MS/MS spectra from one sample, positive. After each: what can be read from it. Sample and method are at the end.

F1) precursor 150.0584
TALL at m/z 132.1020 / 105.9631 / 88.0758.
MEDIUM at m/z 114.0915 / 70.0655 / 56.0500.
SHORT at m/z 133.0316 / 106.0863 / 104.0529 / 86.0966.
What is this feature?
Composition C5H12NO2S+; not identified further. tR 0.4 min.

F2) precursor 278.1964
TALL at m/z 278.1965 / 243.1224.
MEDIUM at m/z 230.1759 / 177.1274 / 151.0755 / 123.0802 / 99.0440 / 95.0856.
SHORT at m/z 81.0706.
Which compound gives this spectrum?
Ion formula probably C13H28NO5+. Another ion of the same compound would help confirm this. tR 2.4 min.
Peak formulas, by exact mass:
- 81.0706 C6H9+
- 95.0856 C7H11+
- 99.0440 C5H7O2+
- 123.0802 C8H11O+
- 151.0755 C9H11O2+
- 177.1274 C12H17O+
- 230.1759 C12H24NO3+ loss of CH4O2
- 278.1965 precursor

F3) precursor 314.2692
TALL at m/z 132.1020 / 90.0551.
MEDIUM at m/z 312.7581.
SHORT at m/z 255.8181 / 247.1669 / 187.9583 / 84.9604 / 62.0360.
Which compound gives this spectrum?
[M+H]+ of C18H35NO3; a weak lead is 2-(pentadecanoylamino)propanoic acid, CCCCCCCCCCCCCCC(=O)NC(C)C(=O)O or something close to it. tR 10.3 min.
Peak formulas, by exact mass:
- 90.0551 C3H8NO2+
- 132.1020 C6H14NO2+
Ranked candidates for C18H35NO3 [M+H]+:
- 2-(pentadecanoylamino)propanoic acid, CCCCCCCCCCCCCCC(=O)NC(C)C(=O)O (11%)
- propan-2-yl 2-[dodecanoyl(methyl)amino]acetate, CCCCCCCCCCCC(=O)N(C)CC(=O)OC(C)C (7%)
- other (82%)

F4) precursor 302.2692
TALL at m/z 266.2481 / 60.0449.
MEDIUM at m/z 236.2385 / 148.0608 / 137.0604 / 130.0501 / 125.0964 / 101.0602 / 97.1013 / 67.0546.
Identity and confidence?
Ion C17H36NO3+, likely [M+H]+ of C17H35NO3; structure open. This scan alone may not settle the call. tR 4.2 min.
Peak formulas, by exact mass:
- 60.0449 C2H6NO+
- 67.0546 C5H7+
- 97.1013 C7H13+
- 101.0602 C5H9O2+
- 125.0964 C8H13O+
- 236.2385 C16H30N+ loss of CH6O3
- 266.2481 C17H32NO+ loss of 2 H2O

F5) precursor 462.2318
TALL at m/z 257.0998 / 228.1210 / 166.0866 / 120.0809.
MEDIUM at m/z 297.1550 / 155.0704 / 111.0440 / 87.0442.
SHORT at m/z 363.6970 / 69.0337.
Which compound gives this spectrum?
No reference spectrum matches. No formula scored well. Small ions: 166.0866 C9H12NO2+, 155.0704 C8H11O3+, 120.0809 C8H10N+, 111.0440 C6H7O2+, 87.0442 C4H7O2+, 69.0337 C4H5O+. Often a marker: 120.0809 (phenylalanine immonium); isomers are possible. tR 0.5 min.

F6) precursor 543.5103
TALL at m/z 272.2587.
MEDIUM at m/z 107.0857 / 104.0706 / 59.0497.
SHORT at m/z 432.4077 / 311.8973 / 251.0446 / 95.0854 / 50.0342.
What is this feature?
Ion formula probably C32H67N2O4+. tR 4.5 min.
Peak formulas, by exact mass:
- 59.0497 C3H7O+
- 95.0854 C7H11+
- 104.0706 C4H10NO2+
- 107.0857 C8H11+
- 272.2587 C16H34NO2+

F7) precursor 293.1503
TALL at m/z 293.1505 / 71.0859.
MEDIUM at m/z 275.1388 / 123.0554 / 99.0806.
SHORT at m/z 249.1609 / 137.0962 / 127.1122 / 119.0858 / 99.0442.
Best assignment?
Ion formula probably C15H21N2O4+. tR 2.5 min.
Peak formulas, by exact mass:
- 71.0859 C5H11+
- 99.0442 C5H7O2+
- 99.0806 C6H11O+
- 119.0858 C9H11+
- 123.0554 C6H7N2O+
- 127.1122 C8H15O+
- 137.0962 C9H13O+
- 249.1609 C14H21N2O2+ loss of CO2
- 275.1388 C15H19N2O3+ loss of H2O
- 293.1505 precursor

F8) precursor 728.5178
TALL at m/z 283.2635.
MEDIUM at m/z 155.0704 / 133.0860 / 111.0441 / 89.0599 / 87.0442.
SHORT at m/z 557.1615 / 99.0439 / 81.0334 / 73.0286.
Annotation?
[M+NH4]+ of C36H70O13; a weak lead is CCCCCCCCCCCCCCCC(=O)OCCOCCOCCOCCOCCOCCOCCOCCOCCOCC(=O)O or something close to it. Class: Carboxylic acids and derivatives. tR 6.2 min.
Peak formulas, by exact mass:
- 73.0286 C3H5O2+
- 81.0334 C5H5O+
- 87.0442 C4H7O2+
- 89.0599 C4H9O2+
- 99.0439 C5H7O2+
- 111.0441 C6H7O2+
- 133.0860 C6H13O3+
- 155.0704 C8H11O3+
- 283.2635 C18H35O2+
Ranked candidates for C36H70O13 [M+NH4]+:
- CCCCCCCCCCCCCCCC(=O)OCCOCCOCCOCCOCCOCCOCCOCCOCCOCC(=O)O (63%)
- other (37%)

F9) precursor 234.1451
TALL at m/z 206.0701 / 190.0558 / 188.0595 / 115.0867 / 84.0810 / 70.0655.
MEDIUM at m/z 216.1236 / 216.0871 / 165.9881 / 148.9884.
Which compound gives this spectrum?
Ion formula probably C9H20N3O4+. Much of the strong signal is not assigned to this ion. tR 0.2 min.

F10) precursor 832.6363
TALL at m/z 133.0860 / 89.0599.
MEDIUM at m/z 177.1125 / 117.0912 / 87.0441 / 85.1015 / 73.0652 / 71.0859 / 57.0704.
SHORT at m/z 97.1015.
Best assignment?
[M+NH4]+ of C42H86O14; a weak lead is CCCCCCCCCCCCCCCCOCCOCCOCCOCCOCCOCCOCCOCCOCCOCCOCCOCCOCCO or something close to it. Class: Organooxygen compounds. tR 6.9 min.
Peak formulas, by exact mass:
- 57.0704 C4H9+
- 71.0859 C5H11+
- 73.0652 C4H9O+
- 85.1015 C6H13+
- 87.0441 C4H7O2+
- 89.0599 C4H9O2+
- 97.1015 C7H13+
- 117.0912 C6H13O2+
- 133.0860 C6H13O3+
- 177.1125 C8H17O4+
Ranked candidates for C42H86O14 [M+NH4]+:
- CCCCCCCCCCCCCCCCOCCOCCOCCOCCOCCOCCOCCOCCOCCOCCOCCOCCOCCO (55%)
- other (45%)

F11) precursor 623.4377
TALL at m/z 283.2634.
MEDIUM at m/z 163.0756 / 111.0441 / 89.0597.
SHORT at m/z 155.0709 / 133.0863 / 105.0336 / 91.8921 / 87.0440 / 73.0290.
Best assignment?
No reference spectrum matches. Candidate ion formulas, none certain: C32H63O11+, score 0.27. Small ions: 111.0441 C6H7O2+, 89.0597 C4H9O2+, 87.0440 C4H7O2+. tR 6.1 min.

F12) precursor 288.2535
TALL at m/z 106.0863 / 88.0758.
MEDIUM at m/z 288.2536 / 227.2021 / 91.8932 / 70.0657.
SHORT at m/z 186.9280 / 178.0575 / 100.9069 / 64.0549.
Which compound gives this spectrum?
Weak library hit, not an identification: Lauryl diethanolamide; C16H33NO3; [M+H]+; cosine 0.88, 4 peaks. Candidate ion formulas, none certain: C16H34NO3+, score 0.34. Small ions: 106.0863 C4H12NO2+, 88.0758 C4H10NO+. tR 4.7 min.

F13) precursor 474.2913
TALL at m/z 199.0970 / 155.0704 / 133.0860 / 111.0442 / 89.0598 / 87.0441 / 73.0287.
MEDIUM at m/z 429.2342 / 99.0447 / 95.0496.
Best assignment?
Ion formula probably C20H44NO11+. Another ion of the same compound would help confirm this. tR 2.0 min.
Peak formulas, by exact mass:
- 73.0287 C3H5O2+
- 87.0441 C4H7O2+
- 89.0598 C4H9O2+
- 95.0496 C6H7O+
- 99.0447 C5H7O2+
- 111.0442 C6H7O2+
- 133.0860 C6H13O3+
- 155.0704 C8H11O3+
- 199.0970 C10H15O4+
- 429.2342 C18H37O11+ loss of C2H7N

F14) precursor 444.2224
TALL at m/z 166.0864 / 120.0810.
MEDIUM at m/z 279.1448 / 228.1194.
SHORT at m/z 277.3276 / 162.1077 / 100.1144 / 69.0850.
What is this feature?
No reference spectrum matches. Candidate ion formulas, none certain: C21H34NO9+, score 0.27. Small ions: 166.0864 C9H12NO2+, 120.0810 C8H10N+. Often a marker: 120.0810 (phenylalanine immonium); isomers are possible. tR 0.5 min.

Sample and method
Organism: Homo sapiens
Instrument: Q Exactive
Material: skin swab
Title: Pharm vs Control Skin study
Repository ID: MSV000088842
